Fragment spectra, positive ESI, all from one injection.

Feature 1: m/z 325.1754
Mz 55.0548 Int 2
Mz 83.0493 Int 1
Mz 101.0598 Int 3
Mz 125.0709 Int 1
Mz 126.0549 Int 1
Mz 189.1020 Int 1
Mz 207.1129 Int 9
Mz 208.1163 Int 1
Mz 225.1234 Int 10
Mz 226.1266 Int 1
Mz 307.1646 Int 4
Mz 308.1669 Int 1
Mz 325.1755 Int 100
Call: The ion is C16H25N2O5+. This scan alone may not settle the call. RT 115 s.
Peak formulas, by exact mass: 325.1755 = precursor | 307.1646 = C16H23N2O4+ loss of H2O | 225.1234 = C11H17N2O3+ | 207.1129 = C11H15N2O2+ | 189.1020 = C11H13N2O+ | 126.0549 = C6H8NO2+ | 125.0709 = C6H9N2O+ | 101.0598 = C5H9O2+ | 83.0493 = C5H7O+ | 55.0548 = C4H7+

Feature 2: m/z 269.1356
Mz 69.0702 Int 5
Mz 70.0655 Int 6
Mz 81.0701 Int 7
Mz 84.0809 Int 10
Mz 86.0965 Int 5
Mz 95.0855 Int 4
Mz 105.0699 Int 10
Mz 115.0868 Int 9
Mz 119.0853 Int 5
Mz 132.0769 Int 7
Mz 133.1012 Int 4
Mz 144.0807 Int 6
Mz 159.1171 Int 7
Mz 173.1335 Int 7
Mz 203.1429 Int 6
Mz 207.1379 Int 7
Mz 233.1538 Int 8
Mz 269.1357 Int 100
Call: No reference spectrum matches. Formula: undetermined. Fragments with one fitting formula: 159.1171 C12H15+, 144.0807 C10H10N+, 133.1012 C10H13+, 119.0853 C9H11+, 115.0868 C5H11N2O+, 105.0699 C8H9+, 95.0855 C7H11+, 86.0965 C5H12N+, 84.0809 C5H10N+, 81.0701 C6H9+, 70.0655 C4H8N+, 69.0702 C5H9+. Possible markers: 86.0965 (leucine or isoleucine immonium), 84.0809 (lysine or pipecolate immonium), 70.0655 (proline immonium). RT 125 s.

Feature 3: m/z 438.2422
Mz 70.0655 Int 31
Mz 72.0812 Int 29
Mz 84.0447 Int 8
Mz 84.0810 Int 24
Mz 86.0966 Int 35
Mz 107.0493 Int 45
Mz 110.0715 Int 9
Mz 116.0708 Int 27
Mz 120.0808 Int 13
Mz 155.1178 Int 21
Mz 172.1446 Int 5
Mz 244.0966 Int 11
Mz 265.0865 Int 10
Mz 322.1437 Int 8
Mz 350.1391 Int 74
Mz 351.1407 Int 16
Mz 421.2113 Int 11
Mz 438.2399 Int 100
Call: Tentatively Lunarine, O=C1CCC23C=CC(=O)NCCCCNCCCNC(=O)C=Cc4ccc(c2c4)OC3C1 or a related isomer (C25H31N3O4, [M+H]+). RT 134 s.
Chance of each structure for C25H31N3O4 [M+H]+: 40% Lunarine, O=C1CCC23C=CC(=O)NCCCCNCCCNC(=O)C=Cc4ccc(c2c4)OC3C1 | 60% something else
Peak formulas, by exact mass: 438.2399 = precursor | 421.2113 = C25H29N2O4+ loss of NH3 | 350.1391 = C21H20NO4+ loss of C4H12N2 | 322.1437 = C20H20NO3+ | 265.0865 = C17H13O3+ | 244.0966 = C14H14NO3+ | 172.1446 = C8H18N3O+ | 155.1178 = C8H15N2O+ | 120.0808 = C8H10N+ | 116.0708 = C5H10NO2+ | 110.0715 = C5H8N3+ | 107.0493 = C7H7O+ | 86.0966 = C5H12N+ | 84.0810 = C5H10N+ | 84.0447 = C4H6NO+ | 72.0812 = C4H10N+ | 70.0655 = C4H8N+

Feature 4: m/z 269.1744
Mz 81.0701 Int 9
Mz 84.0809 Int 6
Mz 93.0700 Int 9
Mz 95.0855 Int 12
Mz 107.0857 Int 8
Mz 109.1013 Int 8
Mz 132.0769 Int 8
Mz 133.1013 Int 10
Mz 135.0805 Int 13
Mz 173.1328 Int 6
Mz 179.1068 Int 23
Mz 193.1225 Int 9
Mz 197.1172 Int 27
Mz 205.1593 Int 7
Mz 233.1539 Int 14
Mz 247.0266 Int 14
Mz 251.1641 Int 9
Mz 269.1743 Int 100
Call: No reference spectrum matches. Formula: undetermined. Neutral losses: H2O to 251.1641, 2 H2O to 233.1539, CH2O2 + H2O to 205.1593. Fragments with one fitting formula: 133.1013 C10H13+, 109.1013 C8H13+, 107.0857 C8H11+, 95.0855 C7H11+, 93.0700 C7H9+, 84.0809 C5H10N+, 81.0701 C6H9+. Possible markers: 84.0809 (lysine or pipecolate immonium). RT 135 s.

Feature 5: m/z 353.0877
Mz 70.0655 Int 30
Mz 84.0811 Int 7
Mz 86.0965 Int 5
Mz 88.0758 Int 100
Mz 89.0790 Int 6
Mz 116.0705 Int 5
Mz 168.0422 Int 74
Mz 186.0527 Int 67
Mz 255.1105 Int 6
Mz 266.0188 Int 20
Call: Likely metal adduct ion. RT 138 s.

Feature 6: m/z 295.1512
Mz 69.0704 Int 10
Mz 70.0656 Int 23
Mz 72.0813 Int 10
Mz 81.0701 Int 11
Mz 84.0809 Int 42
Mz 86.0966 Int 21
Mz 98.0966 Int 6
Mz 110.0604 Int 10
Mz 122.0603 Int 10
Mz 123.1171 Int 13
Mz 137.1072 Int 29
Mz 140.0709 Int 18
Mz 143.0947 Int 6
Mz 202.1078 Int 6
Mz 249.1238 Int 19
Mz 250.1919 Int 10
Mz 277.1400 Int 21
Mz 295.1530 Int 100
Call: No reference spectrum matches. Candidate ion formulas, none certain: C12H19N6O3+ 0.70; C11H23N2O7+ 0.09. The first would be C12H18N6O3 as [M+H]+. Assuming C12H19N6O3+: fragment formulas: 277.1400 C12H17N6O2+, 202.1078 C10H12N5+, 140.0709 C7H10NO2+, 137.1072 C8H13N2+, 122.0603 C7H8NO+, 110.0604 C6H8NO+, 98.0966 C6H12N+, 86.0966 C5H12N+, 84.0809 C5H10N+, 81.0701 C6H9+, 72.0813 C4H10N+, 70.0656 C4H8N+, 69.0704 C5H9+. Neutral losses: H2O to 277.1400. RT 139 s.

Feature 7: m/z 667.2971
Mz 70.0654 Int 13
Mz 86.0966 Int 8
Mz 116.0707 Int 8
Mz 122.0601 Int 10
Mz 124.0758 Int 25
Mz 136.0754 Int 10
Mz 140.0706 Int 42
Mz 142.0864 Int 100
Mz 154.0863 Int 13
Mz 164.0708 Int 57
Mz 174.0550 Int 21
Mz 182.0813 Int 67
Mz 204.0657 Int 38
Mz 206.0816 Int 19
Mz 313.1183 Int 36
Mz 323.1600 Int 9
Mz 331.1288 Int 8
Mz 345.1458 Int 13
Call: Best ion formula, uncertain: C34H43N4O10+. RT 140 s.
Peak formulas, by exact mass: 345.1458 = C18H21N2O5+ | 331.1288 = C17H19N2O5+ | 323.1600 = C16H23N2O5+ | 313.1183 = C17H17N2O4+ | 206.0816 = C11H12NO3+ | 204.0657 = C11H10NO3+ | 182.0813 = C9H12NO3+ | 174.0550 = C10H8NO2+ | 164.0708 = C9H10NO2+ | 154.0863 = C8H12NO2+ | 142.0864 = C7H12NO2+ | 140.0706 = C7H10NO2+ | 136.0754 = C8H10NO+ | 124.0758 = C7H10NO+ | 122.0601 = C7H8NO+ | 116.0707 = C5H10NO2+ | 86.0966 = C5H12N+ | 70.0654 = C4H8N+

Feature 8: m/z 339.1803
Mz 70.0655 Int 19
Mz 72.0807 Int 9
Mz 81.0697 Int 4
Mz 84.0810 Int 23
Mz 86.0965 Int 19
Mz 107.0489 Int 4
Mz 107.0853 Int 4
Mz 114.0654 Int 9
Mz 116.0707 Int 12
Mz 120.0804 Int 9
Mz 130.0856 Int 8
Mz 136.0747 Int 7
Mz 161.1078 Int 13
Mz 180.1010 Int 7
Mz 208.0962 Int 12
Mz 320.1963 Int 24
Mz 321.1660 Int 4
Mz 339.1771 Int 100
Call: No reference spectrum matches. Formula: undetermined. Fragments with one fitting formula: 120.0804 C8H10N+, 116.0707 C5H10NO2+, 114.0654 C4H8N3O+, 107.0853 C8H11+, 86.0965 C5H12N+, 84.0810 C5H10N+, 81.0697 C6H9+, 72.0807 C4H10N+, 70.0655 C4H8N+. Possible markers: 120.0804 (phenylalanine immonium), 86.0965 (leucine or isoleucine immonium), 84.0810 (lysine or pipecolate immonium). RT 143 s.

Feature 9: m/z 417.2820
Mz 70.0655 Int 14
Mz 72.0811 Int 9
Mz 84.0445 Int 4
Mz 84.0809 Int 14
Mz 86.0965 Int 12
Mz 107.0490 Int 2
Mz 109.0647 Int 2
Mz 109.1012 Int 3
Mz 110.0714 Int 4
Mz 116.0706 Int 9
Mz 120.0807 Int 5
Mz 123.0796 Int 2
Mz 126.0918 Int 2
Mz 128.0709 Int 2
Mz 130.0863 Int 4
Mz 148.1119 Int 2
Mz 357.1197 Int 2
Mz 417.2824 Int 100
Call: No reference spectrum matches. Formula: undetermined. Fragments with one fitting formula: 148.1119 C10H14N+, 126.0918 C7H12NO+, 120.0807 C8H10N+, 116.0706 C5H10NO2+, 109.1012 C8H13+, 86.0965 C5H12N+, 84.0809 C5H10N+, 84.0445 C4H6NO+, 72.0811 C4H10N+, 70.0655 C4H8N+. Possible markers: 120.0807 (phenylalanine immonium), 86.0965 (leucine or isoleucine immonium), 84.0809 (lysine or pipecolate immonium). RT 145 s.

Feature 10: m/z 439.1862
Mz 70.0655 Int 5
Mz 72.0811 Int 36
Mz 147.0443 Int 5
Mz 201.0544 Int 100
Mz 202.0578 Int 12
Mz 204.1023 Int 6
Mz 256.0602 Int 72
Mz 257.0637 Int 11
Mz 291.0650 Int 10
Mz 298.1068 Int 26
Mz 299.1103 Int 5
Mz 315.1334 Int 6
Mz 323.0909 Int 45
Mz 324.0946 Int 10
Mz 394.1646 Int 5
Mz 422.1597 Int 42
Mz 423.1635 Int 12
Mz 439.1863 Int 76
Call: Ion C24H27N2O6+, likely [M+H]+ of C24H26N2O6; structure open. RT 146 s.
Peak formulas, by exact mass: 439.1863 = precursor | 422.1597 = C24H24NO6+ loss of NH3 | 394.1646 = C23H24NO5+ loss of CH3NO | 323.0909 = C19H15O5+ | 315.1334 = C17H19N2O4+ | 298.1068 = C17H16NO4+ | 291.0650 = C18H11O4+ | 256.0602 = C14H10NO4+ | 204.1023 = C12H14NO2+ | 201.0544 = C12H9O3+ | 147.0443 = C9H7O2+ | 72.0811 = C4H10N+ | 70.0655 = C4H8N+

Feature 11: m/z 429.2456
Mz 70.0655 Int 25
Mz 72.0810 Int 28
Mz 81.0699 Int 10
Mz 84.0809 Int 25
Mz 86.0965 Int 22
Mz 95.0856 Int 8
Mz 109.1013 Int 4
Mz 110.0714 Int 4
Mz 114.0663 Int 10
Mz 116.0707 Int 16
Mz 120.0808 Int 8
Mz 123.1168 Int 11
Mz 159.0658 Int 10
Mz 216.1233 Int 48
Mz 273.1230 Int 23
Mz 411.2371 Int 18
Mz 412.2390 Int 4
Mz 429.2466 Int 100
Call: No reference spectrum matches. Formula: undetermined. Neutral losses: H2O to 411.2371. Fragments with one fitting formula: 123.1168 C9H15+, 120.0808 C8H10N+, 116.0707 C5H10NO2+, 109.1013 C8H13+, 95.0856 C7H11+, 86.0965 C5H12N+, 84.0809 C5H10N+, 81.0699 C6H9+, 72.0810 C4H10N+, 70.0655 C4H8N+. Possible markers: 120.0808 (phenylalanine immonium), 86.0965 (leucine or isoleucine immonium), 84.0809 (lysine or pipecolate immonium). RT 156 s.

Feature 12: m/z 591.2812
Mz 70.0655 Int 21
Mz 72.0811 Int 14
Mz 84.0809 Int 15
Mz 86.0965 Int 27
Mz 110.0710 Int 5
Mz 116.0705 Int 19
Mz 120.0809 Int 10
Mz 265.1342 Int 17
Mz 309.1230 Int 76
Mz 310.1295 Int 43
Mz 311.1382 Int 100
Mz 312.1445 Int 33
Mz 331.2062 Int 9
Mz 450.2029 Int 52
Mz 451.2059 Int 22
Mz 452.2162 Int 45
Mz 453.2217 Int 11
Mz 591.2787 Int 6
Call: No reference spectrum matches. Formula: undetermined. Fragments with one fitting formula: 120.0809 C8H10N+, 116.0705 C5H10NO2+, 86.0965 C5H12N+, 84.0809 C5H10N+, 72.0811 C4H10N+, 70.0655 C4H8N+. Possible markers: 86.0965 (leucine or isoleucine immonium), 70.0655 (proline immonium). RT 156 s.

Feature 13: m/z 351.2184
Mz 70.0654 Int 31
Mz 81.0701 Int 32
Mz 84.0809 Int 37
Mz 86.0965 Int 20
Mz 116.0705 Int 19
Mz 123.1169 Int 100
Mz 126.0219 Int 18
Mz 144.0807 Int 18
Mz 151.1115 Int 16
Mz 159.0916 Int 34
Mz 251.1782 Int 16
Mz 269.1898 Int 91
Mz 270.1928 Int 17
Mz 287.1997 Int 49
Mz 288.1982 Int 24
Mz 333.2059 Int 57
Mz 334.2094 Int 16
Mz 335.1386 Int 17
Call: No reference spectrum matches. Candidate ion formulas, none certain: C21H27N4O+ 0.39. Fragments with one fitting formula: 159.0916 C10H11N2+, 144.0807 C10H10N+, 123.1169 C9H15+, 116.0705 C5H10NO2+, 86.0965 C5H12N+, 84.0809 C5H10N+, 81.0701 C6H9+, 70.0654 C4H8N+. Possible markers: 159.0916 (tryptophan immonium), 86.0965 (leucine or isoleucine immonium), 84.0809 (lysine or pipecolate immonium). RT 158 s.

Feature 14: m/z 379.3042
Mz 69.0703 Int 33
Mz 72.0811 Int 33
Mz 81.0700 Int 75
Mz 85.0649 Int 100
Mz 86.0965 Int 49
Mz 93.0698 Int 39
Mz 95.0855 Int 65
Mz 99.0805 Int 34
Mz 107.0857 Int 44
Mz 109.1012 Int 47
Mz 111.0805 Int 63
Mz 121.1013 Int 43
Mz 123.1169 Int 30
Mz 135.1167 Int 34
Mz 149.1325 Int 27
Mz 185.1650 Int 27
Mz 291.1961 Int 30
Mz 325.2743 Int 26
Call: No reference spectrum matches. Formula: undetermined. Neutral losses: 3 H2O to 325.2743. Fragments with one fitting formula: 149.1325 C11H17+, 135.1167 C10H15+, 123.1169 C9H15+, 109.1012 C8H13+, 107.0857 C8H11+, 95.0855 C7H11+, 93.0698 C7H9+, 86.0965 C5H12N+, 81.0700 C6H9+, 72.0811 C4H10N+, 69.0703 C5H9+. Possible markers: 86.0965 (leucine or isoleucine immonium). RT 158 s.

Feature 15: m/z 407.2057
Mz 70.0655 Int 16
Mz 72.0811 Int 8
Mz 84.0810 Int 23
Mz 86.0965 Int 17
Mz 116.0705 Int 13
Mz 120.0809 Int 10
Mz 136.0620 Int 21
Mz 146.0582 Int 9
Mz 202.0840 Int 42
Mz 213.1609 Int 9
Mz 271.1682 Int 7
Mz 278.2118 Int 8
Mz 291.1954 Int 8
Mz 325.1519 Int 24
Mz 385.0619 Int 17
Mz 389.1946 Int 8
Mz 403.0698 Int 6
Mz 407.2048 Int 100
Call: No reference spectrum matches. Formula: undetermined. Neutral losses: H2O to 389.1946. Fragments with one fitting formula: 120.0809 C8H10N+, 116.0705 C5H10NO2+, 86.0965 C5H12N+, 84.0810 C5H10N+, 72.0811 C4H10N+, 70.0655 C4H8N+. Possible markers: 120.0809 (phenylalanine immonium), 86.0965 (leucine or isoleucine immonium), 84.0810 (lysine or pipecolate immonium). RT 161 s.

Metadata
Organism: Mus musculus
MS platform: Q Exactive
Preparation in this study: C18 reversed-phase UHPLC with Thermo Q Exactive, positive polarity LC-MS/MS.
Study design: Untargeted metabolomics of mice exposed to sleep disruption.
Sample metadata: strain: C57BL/6N; method: C18 reversed-phase UHPLC, positive mode, Q Exactive; treatment: sleep disruption (group not specified)
Dataset: ONR MouseStudy
